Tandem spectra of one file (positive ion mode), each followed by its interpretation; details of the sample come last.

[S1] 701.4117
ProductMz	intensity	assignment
81.0704	19	C6H9+
85.0288	10	C4H5O2+
95.0861	24	C7H11+
109.1014	25	C8H13+
119.0856	9	C9H11+
121.1014	11	C9H13+
123.0807	13	C8H11O+
123.1167	11	C9H15+
127.0392	19	C6H7O3+
135.0810	9	C9H11O+
135.1167	14	C10H15+
137.1323	14	C10H17+
147.1169	11	C11H15+
165.1272	12	C11H17O+
177.1277	14	C12H17O+
189.1276	22	C13H17O+
203.1427	23
227.1805	9	C17H23+
231.1743	15	C16H23O+
233.1911	11	C16H25O+
245.1889	31
247.2047	10
257.1902	11	C18H25O+
381.3154	31	C27H41O+
399.3254	100	C27H43O2+
417.3361	93	C27H45O3+
435.3447	25
453.3600	20	C27H49O5+
Tentative composition C36H61O13+. It comes off at 5.8 min.

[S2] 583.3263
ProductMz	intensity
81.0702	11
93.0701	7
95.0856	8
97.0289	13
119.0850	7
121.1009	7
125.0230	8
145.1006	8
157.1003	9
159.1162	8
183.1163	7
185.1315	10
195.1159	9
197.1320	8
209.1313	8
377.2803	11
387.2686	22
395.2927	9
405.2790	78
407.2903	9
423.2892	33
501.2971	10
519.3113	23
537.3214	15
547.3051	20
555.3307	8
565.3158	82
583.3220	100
Precursor loses CH2O2 to 537.3214, CH2O2 + H2O to 519.3113. Low-mass fragments fit 121.1009 C9H13+, 97.0289 C5H5O2+, 95.0856 C7H11+, 93.0701 C7H9+, 81.0702 C6H9+. Candidate ion formulas, none certain: C33H44N4NaO4+ 0.09. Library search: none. It comes off at 7.8 min.

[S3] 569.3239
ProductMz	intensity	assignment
81.0705	2
93.0701	2
109.1014	2
111.0441	2
121.1014	2
405.2805	3	C28H37O2+
423.2315	6	C28H32NaO2+
423.2898	3
509.3061	62
533.3260	3
551.3365	3
569.3264	100	C35H46NaO5+ (precursor)
Tentative composition C35H46NaO5+. It comes off at 8.3 min.

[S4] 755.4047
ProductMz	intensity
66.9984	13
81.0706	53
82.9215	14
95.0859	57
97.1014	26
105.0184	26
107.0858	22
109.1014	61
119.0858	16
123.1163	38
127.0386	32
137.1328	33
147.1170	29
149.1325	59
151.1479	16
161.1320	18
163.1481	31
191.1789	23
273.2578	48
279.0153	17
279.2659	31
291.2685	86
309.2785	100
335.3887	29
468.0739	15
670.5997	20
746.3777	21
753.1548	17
Low-mass fragments fit 163.1481 C12H19+, 149.1325 C11H17+, 147.1170 C11H15+, 137.1328 C10H17+, 119.0858 C9H11+, 109.1014 C8H13+, 107.0858 C8H11+, 105.0184 C3H5O4+, 97.1014 C7H13+, 95.0859 C7H11+, 81.0706 C6H9+. Candidate ion formulas, none certain: C48H55N2O6+ 0.08. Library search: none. It comes off at 5.5 min.

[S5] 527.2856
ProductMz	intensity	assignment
81.0705	5	C6H9+
85.0289	7	C4H5O2+
95.0860	5	C7H11+
105.0703	5	C8H9+
107.0858	9	C8H11+
109.1018	5	C8H13+
113.0236	5	C5H5O3+
119.0857	6	C9H11+
121.1014	13	C9H13+
133.1009	11	C10H13+
135.1170	15	C10H15+
141.0180	8	C6H5O4+
145.1012	4	C11H13+
147.1170	23	C11H15+
149.1320	16
159.1165	11
161.1325	19	C12H17+
171.1172	9	C13H15+
173.1325	10	C13H17+
175.1483	11	C13H19+
213.1642	5	C16H21+
231.2106	8	C17H27+
241.1951	29	C18H25+
259.2055	82	C18H27O+
277.2163	10	C18H29O2+
301.2177	5	C20H29O2+
333.2428	12	C21H33O3+
351.2526	100
Ion formula C27H43O10+; adduct and structure open. It comes off at 6.9 min.

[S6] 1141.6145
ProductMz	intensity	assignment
85.0289	13	C4H5O2+
97.0287	18	C5H5O2+
109.1013	11	C8H13+
115.0390	10	C5H7O3+
121.1011	8	C9H13+
129.0546	11	C6H9O3+
141.0184	14	C6H5O4+
143.0340	44	C6H7O4+
149.1320	10
161.1318	9
163.0596	8
177.1634	9
189.1637	13	C14H21+
191.1789	7
199.0968	10	C10H15O4+
201.1643	11	C15H21+
203.1787	28
215.1795	9	C16H23+
217.1949	23	C16H25+
229.1956	8	C17H25+
269.3165	7
365.3211	12	C27H41+
405.3520	25	C30H45+
423.3616	100
434.2284	7
463.0737	8	C17H19O15+
603.4156	7
747.5649	11	C41H79O11+
Ion formula C58H93O22+; adduct and structure open. It comes off at 7.8 min.

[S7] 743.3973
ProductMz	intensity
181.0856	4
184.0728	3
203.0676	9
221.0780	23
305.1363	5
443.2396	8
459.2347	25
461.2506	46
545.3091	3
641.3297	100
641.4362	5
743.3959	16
Candidate ion formulas, none certain: C36H59N2O14+ 0.13. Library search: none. It comes off at 7.8 min.

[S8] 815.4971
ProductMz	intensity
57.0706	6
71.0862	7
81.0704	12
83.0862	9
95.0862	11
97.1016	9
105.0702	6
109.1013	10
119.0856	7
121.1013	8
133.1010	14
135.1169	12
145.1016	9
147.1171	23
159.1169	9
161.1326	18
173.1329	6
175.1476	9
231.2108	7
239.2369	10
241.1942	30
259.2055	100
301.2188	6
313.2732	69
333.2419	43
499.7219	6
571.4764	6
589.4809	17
Low-mass fragments fit 173.1329 C13H17+, 161.1326 C12H17+, 159.1169 C12H15+, 147.1171 C11H15+, 145.1016 C11H13+, 135.1169 C10H15+, 133.1010 C10H13+, 121.1013 C9H13+, 119.0856 C9H11+, 109.1013 C8H13+, 105.0702 C8H9+, 97.1016 C7H13+, 95.0862 C7H11+, 83.0862 C6H11+, 81.0704 C6H9+, 71.0862 C5H11+, 57.0706 C4H9+. Formula: undetermined. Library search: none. It comes off at 7.6 min.

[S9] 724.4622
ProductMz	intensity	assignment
79.0550	5	C6H7+
81.0705	3
93.0702	4
105.0704	4
107.0857	12	C8H11+
117.0704	9	C9H9+
119.0859	4	C9H11+
133.0646	5	C9H9O+
135.0804	19	C9H11O+
145.0648	4	C10H9O+
163.0753	40	C10H11O2+
181.0859	100	C10H13O3+
309.2809	3
353.2475	3
371.2579	6	C24H35O3+
389.2683	6	C24H37O4+
405.2796	3
Tentative composition C39H66NO11+. It comes off at 8.0 min.

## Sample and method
Study organism: Viridiplantae
Acquired on: Orbitrap Fusion
Study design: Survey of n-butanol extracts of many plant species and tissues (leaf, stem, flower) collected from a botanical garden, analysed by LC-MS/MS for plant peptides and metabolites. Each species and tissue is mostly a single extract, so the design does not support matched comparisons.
Material: leaf
Setting: botanical garden, adult live plants
Study: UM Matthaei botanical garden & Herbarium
